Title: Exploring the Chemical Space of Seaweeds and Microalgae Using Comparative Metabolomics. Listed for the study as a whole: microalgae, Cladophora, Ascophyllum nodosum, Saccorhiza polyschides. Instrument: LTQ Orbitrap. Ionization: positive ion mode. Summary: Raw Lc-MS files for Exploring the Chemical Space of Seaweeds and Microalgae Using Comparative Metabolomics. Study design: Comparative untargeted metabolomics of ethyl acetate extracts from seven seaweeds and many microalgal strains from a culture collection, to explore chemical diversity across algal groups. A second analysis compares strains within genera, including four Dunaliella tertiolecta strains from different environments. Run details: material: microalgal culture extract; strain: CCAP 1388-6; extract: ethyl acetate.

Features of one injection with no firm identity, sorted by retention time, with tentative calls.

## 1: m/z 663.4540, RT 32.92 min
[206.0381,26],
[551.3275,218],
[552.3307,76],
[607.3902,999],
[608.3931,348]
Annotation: [M+H]+ of C42H63O4P; probably Tris(2,4-di-tert-butylphenyl)phosphate, CC(C)(C)c1ccc(OP(=O)(Oc2ccc(C(C)(C)C)cc2C(C)(C)C)Oc2ccc(C(C)(C)C)cc2C(C)(C)C)c(C(C)(C)C)c1 or a near isomer. Estimated probability 0.82.
Fragment ions: 551.3275: C34H48O4P+; 607.3902: C38H56O4P+ (loss of C4H8)
Candidates for C42H63O4P [M+H]+, with the chance of each: Tris(2,4-di-tert-butylphenyl)phosphate, CC(C)(C)c1ccc(OP(=O)(Oc2ccc(C(C)(C)C)cc2C(C)(C)C)Oc2ccc(C(C)(C)C)cc2C(C)(C)C)c(C(C)(C)C)c1 (0.43); none of these (0.57)

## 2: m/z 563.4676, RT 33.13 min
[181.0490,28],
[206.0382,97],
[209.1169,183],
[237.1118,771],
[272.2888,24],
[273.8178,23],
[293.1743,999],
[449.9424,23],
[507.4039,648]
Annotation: Tentative composition C35H63O5+. Estimated probability 0.57.
Fragment ions: 209.1169: C12H17O3+; 237.1118: C13H17O4+; 293.1743: C17H25O4+; 507.4039: C31H55O5+ (loss of C4H8)

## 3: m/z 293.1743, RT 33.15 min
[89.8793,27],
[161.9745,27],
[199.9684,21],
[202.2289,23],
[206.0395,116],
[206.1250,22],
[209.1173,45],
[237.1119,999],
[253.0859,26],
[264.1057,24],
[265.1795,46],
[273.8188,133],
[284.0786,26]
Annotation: Losses from the precursor: C4H8 to 237.1119. Formula candidates: C17H25O4+, score 0.12.

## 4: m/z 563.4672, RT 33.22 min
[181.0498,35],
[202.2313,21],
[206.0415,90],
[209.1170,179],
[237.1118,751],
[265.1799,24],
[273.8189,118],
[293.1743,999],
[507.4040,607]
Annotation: Tentative composition C35H63O5+. Estimated probability 0.57.
Fragment ions: 209.1170: C12H17O3+; 237.1118: C13H17O4+; 293.1743: C17H25O4+; 507.4040: C31H55O5+ (loss of C4H8)

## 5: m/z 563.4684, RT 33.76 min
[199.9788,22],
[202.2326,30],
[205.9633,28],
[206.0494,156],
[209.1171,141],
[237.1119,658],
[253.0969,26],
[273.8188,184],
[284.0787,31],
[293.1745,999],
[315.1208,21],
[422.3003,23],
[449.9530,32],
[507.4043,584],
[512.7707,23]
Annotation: Formula candidates: C35H63O5+, score 0.21.

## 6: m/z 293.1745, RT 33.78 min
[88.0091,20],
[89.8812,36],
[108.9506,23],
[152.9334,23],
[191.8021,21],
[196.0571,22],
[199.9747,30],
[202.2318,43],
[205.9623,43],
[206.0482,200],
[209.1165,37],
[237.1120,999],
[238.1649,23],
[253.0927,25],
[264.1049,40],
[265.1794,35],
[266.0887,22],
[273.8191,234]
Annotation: Tentative composition C17H25O4+. Estimated probability 0.70.
Fragment ions: 237.1120: C13H17O4+ (loss of C4H8)

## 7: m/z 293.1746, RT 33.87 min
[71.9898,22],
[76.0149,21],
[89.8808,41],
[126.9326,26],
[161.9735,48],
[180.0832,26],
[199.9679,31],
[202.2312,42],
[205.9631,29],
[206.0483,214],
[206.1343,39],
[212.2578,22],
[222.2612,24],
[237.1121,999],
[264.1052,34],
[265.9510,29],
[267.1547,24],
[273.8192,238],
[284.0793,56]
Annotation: Tentative composition C17H25O4+. A better scan would help confirm this. Estimated probability 0.69.
Fragment ions: 237.1121: C13H17O4+ (loss of C4H8)

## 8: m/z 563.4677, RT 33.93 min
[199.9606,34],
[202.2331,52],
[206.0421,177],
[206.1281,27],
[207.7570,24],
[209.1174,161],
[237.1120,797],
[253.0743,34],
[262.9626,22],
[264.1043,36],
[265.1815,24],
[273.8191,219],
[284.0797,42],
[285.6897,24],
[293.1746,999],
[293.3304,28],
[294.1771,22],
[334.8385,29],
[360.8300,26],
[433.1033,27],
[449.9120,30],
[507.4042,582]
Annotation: Losses from the precursor: C4H8 to 507.4042. Formula candidates: C35H63O5+, score 0.52. Top candidate: [M+H]+ of C35H62O5. Under C35H63O5+: fragments: 507.4042 C31H55O5+, 293.1746 C17H25O4+, 237.1120 C13H17O4+, 209.1174 C12H17O3+.

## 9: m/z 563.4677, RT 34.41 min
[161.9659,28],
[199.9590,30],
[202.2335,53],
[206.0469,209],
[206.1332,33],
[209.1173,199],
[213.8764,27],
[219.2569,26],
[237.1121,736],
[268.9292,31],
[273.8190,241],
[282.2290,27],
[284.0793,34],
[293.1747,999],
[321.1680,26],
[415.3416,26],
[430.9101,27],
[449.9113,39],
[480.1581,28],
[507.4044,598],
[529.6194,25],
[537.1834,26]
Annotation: Tentative composition C35H63O5+. Estimated probability 0.57.
Fragment ions: 209.1173: C12H17O3+; 237.1121: C13H17O4+; 293.1747: C17H25O4+; 507.4044: C31H55O5+ (loss of C4H8)

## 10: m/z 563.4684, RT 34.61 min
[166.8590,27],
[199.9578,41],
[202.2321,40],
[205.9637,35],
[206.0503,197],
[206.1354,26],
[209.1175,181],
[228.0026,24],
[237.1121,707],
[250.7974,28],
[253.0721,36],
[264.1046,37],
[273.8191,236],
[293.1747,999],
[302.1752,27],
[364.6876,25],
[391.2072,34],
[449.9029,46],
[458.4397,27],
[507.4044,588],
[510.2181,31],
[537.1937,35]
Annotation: Formula candidates: C35H63O5+, score 0.13.

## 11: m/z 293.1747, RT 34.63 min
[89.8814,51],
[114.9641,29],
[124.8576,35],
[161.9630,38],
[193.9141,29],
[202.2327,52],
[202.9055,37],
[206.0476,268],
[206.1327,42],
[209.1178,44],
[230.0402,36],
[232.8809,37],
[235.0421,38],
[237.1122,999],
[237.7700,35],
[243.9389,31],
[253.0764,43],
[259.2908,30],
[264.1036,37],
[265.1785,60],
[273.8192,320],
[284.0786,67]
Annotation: C17H25O4+; most likely C17H24O4 as [M+H]+. No structure assigned. Estimated probability 0.72.
Fragment ions: 209.1178: C12H17O3+ (loss of C5H8O); 237.1122: C13H17O4+ (loss of C4H8)

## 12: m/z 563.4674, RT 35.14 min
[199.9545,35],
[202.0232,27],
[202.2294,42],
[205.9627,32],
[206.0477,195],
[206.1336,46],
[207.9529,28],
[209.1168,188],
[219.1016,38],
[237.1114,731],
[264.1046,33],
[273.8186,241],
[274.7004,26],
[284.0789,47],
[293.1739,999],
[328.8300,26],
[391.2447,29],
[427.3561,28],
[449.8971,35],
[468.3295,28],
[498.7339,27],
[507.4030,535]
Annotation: Tentative composition C35H63O5+. This spectrum alone may not be enough to confirm it. Estimated probability 0.70.
Fragment ions: 209.1168: C12H17O3+; 237.1114: C13H17O4+; 293.1739: C17H25O4+; 507.4030: C31H55O5+ (loss of C4H8)

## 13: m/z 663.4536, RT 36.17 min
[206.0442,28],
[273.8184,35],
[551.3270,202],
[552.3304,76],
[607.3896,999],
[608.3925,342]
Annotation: [M+H]+ of C42H63O4P; probably Tris(2,4-di-tert-butylphenyl)phosphate, CC(C)(C)c1ccc(OP(=O)(Oc2ccc(C(C)(C)C)cc2C(C)(C)C)Oc2ccc(C(C)(C)C)cc2C(C)(C)C)c(C(C)(C)C)c1 or a near isomer. Likely class: Organic phosphoric acids and derivatives. Estimated probability 0.81.
Fragment ions: 551.3270: C34H48O4P+; 607.3896: C38H56O4P+ (loss of C4H8)
Candidates for C42H63O4P [M+H]+, with the chance of each: Tris(2,4-di-tert-butylphenyl)phosphate, CC(C)(C)c1ccc(OP(=O)(Oc2ccc(C(C)(C)C)cc2C(C)(C)C)Oc2ccc(C(C)(C)C)cc2C(C)(C)C)c(C(C)(C)C)c1 (0.43); none of these (0.57)

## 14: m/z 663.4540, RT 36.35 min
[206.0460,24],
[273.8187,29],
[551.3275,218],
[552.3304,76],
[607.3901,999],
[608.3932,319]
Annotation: [M+H]+ of C42H63O4P; probably Tris(2,4-di-tert-butylphenyl)phosphate, CC(C)(C)c1ccc(OP(=O)(Oc2ccc(C(C)(C)C)cc2C(C)(C)C)Oc2ccc(C(C)(C)C)cc2C(C)(C)C)c(C(C)(C)C)c1 or a near isomer. Estimated probability 0.81.
Fragment ions: 551.3275: C34H48O4P+; 607.3901: C38H56O4P+ (loss of C4H8)
Candidates for C42H63O4P [M+H]+, with the chance of each: Tris(2,4-di-tert-butylphenyl)phosphate, CC(C)(C)c1ccc(OP(=O)(Oc2ccc(C(C)(C)C)cc2C(C)(C)C)Oc2ccc(C(C)(C)C)cc2C(C)(C)C)c(C(C)(C)C)c1 (0.43); none of these (0.57)

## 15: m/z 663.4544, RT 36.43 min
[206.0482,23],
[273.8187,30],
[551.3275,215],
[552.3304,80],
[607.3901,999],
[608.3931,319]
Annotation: [M+H]+ of C42H63O4P; probably Tris(2,4-di-tert-butylphenyl)phosphate, CC(C)(C)c1ccc(OP(=O)(Oc2ccc(C(C)(C)C)cc2C(C)(C)C)Oc2ccc(C(C)(C)C)cc2C(C)(C)C)c(C(C)(C)C)c1 or a near isomer. Estimated probability 0.81.
Fragment ions: 551.3275: C34H48O4P+; 607.3901: C38H56O4P+ (loss of C4H8)
Candidates for C42H63O4P [M+H]+, with the chance of each: Tris(2,4-di-tert-butylphenyl)phosphate, CC(C)(C)c1ccc(OP(=O)(Oc2ccc(C(C)(C)C)cc2C(C)(C)C)Oc2ccc(C(C)(C)C)cc2C(C)(C)C)c(C(C)(C)C)c1 (0.43); none of these (0.57)

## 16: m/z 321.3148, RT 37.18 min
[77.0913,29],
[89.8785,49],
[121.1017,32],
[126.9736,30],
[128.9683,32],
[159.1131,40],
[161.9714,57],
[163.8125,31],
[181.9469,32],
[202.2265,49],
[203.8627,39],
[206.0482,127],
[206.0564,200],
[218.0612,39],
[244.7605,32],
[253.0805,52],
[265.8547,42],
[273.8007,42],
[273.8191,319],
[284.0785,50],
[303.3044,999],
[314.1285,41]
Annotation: Tentative composition C22H41O+. This ion alone may not settle the call. Estimated probability 0.85.
Fragment ions: 303.3044: C22H39+ (loss of H2O)

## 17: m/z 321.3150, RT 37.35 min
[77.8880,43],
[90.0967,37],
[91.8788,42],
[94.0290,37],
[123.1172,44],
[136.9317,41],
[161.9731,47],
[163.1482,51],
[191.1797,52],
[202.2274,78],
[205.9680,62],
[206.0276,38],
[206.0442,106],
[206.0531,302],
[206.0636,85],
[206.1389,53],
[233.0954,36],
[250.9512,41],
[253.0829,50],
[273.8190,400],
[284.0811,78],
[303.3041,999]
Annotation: Tentative composition C22H41O+. This ion alone may not settle the call. Estimated probability 0.72.
Fragment ions: 123.1172: C9H15+; 163.1482: C12H19+; 191.1797: C14H23+; 303.3041: C22H39+ (loss of H2O)

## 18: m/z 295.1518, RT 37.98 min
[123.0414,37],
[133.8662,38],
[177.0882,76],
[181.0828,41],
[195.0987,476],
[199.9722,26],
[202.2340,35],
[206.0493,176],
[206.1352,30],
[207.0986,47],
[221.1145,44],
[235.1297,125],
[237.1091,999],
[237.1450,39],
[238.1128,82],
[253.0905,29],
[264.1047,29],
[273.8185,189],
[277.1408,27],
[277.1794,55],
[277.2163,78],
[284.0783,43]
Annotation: Losses from the precursor: C2H4O2 to 235.1297.

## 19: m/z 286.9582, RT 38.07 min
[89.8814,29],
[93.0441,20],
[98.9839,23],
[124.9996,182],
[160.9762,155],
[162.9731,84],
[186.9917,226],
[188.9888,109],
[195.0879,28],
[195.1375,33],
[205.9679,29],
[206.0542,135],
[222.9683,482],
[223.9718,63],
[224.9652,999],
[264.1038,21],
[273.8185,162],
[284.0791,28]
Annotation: Tentative composition C6H13Cl3O4P+. What was isolated is the M+2 isotope of that ion.

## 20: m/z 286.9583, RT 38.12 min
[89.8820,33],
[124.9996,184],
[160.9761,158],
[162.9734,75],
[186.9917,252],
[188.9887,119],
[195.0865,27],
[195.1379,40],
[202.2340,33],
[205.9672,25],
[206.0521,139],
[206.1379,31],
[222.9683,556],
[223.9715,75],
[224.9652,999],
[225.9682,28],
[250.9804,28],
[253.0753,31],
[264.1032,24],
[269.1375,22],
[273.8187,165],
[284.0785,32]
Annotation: Tentative composition C6H13Cl3O4P+. What was isolated is the M+2 isotope of that ion.

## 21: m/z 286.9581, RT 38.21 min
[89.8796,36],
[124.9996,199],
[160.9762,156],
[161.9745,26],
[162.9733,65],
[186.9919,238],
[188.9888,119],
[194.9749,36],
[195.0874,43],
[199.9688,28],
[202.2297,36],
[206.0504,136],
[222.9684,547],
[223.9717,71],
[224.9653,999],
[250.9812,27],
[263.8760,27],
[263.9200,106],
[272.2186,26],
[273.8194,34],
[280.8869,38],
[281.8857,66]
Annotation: Likely inorganic or metal-containing ion. Estimated probability 0.80.

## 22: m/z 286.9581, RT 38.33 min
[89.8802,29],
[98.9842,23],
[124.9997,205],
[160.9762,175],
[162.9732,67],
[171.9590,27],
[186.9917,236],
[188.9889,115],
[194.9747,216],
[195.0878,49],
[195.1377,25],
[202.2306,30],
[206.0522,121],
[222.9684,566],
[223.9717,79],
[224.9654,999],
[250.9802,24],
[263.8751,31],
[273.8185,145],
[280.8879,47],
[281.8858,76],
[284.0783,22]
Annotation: Tentative composition C6H13Cl3O4P+. What was isolated is the M+2 isotope of that ion. Estimated probability 0.79.
